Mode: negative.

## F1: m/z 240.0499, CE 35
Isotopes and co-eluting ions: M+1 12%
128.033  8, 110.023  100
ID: Ion formula C10H10NO6-; adduct and structure open. A better scan would help confirm this. Confidence 0.97. Observed at 756 s.

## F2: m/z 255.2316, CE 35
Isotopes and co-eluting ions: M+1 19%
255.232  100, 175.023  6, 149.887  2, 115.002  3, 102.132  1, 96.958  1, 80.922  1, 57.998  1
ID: Best ion formula, uncertain: C16H31O2-. A better scan would help confirm this. Observed at 765 s.

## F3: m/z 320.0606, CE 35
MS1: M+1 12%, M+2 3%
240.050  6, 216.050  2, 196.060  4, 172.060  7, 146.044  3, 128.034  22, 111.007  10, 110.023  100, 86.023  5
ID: Best ion formula, uncertain: C11H14NO10-. This ion alone may not settle the call. Confidence 0.88. Observed at 772 s.
Annotated peaks: m/z 240.050 C10H10NO6- (CH4O4 lost)

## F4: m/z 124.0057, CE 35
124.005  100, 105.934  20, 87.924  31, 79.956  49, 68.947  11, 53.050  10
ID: Likely inorganic or metal-containing ion. Confidence 0.65. Observed at 775 s.

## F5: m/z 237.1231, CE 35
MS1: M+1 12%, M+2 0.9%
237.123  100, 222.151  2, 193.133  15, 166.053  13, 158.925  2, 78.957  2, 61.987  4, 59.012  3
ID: Best ion formula, uncertain: C12H17N2O3-. A better scan would help confirm this. Observed at 779 s.

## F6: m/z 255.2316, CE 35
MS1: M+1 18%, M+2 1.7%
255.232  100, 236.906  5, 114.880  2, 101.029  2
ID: Best ion formula, uncertain: C16H31O2-. Observed at 788 s.

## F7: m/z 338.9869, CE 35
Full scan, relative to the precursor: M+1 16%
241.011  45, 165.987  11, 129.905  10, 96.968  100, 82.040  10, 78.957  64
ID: Ion formula C6H13O12P2-; adduct and structure open. A better scan would help confirm this. Some main peaks are unassigned, so the spectrum may be mixed. Observed at 789 s.

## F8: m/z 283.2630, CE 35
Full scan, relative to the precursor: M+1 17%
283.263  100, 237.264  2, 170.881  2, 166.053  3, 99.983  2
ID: Ion formula C18H35O2-; adduct and structure open. Observed at 792 s.

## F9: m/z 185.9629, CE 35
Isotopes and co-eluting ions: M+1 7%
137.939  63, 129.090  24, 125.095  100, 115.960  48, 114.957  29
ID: Likely inorganic or metal-containing ion. Confidence 0.80. Observed at 802 s.

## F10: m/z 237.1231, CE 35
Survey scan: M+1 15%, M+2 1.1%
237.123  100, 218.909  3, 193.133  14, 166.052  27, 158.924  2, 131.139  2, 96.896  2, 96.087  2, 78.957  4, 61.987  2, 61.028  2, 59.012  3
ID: Best ion formula, uncertain: C12H17N2O3-. A better scan would help confirm this. Observed at 805 s.

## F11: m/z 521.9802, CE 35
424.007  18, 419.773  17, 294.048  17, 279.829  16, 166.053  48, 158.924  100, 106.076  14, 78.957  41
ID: Ion formula C10H15N5O14P3-; adduct and structure open. Some main peaks are unassigned, so the spectrum may be mixed. Observed at 809 s.

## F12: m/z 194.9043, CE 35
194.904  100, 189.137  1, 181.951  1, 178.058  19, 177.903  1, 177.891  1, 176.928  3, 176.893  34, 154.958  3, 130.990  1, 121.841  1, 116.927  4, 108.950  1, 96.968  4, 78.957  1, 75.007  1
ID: Likely inorganic or metal-containing ion. Confidence 0.80. Observed at 809 s.

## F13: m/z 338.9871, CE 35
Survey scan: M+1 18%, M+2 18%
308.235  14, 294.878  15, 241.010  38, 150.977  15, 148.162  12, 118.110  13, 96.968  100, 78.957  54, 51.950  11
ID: Ion formula C6H13O12P2-; adduct and structure open. A better scan would help confirm this. Some main peaks are unassigned, so the spectrum may be mixed. Observed at 812 s.

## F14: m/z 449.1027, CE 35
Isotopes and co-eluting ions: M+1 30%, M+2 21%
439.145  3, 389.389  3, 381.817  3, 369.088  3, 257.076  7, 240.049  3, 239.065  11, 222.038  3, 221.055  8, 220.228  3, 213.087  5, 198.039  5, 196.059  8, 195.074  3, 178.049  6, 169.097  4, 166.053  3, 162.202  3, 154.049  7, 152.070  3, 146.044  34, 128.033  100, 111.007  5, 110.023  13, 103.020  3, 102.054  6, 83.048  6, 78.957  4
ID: Best ion formula, uncertain: C16H21N2O13-. Observed at 816 s.

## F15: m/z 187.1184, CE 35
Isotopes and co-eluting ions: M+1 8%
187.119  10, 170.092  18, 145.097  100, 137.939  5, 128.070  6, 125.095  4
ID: Tentatively Homoarginine, N=C(N)NCCCCC(N)C(=O)O (C7H16N4O2, [M-H]-). Some main peaks are unassigned, so the spectrum may be mixed. Observed at 823 s.

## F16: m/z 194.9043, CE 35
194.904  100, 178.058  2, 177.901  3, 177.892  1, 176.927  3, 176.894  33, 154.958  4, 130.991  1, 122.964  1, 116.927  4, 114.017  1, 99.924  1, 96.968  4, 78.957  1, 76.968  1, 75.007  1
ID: Likely inorganic or metal-containing ion. Confidence 0.80. Observed at 833 s.

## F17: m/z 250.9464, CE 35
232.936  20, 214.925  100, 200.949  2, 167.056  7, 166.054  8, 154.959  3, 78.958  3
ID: Likely inorganic or metal-containing ion. Confidence 0.80. Observed at 840 s.

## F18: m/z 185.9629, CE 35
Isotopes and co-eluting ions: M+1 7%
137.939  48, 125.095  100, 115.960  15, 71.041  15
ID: Likely inorganic or metal-containing ion. A better scan would help confirm this. Confidence 0.78. Observed at 840 s.

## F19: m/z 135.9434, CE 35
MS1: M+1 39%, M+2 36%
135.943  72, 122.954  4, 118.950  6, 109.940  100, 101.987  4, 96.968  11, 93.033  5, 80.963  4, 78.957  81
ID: Likely inorganic or metal-containing ion. Confidence 0.80. Observed at 844 s.

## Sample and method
Sample origin: Mus musculus
Mass spectrometer: Thermo Q Exactive Orbitrap
Preparation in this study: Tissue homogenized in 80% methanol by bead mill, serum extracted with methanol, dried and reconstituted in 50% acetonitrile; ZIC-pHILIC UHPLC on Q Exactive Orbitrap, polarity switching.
Material: fetal brain
Treatment: 13C-glucose infusion of dam for 3 hours
Health: normal pregnancy (euglycemic)
Time: embryonic day 18
Genotype: wild type dam
Project: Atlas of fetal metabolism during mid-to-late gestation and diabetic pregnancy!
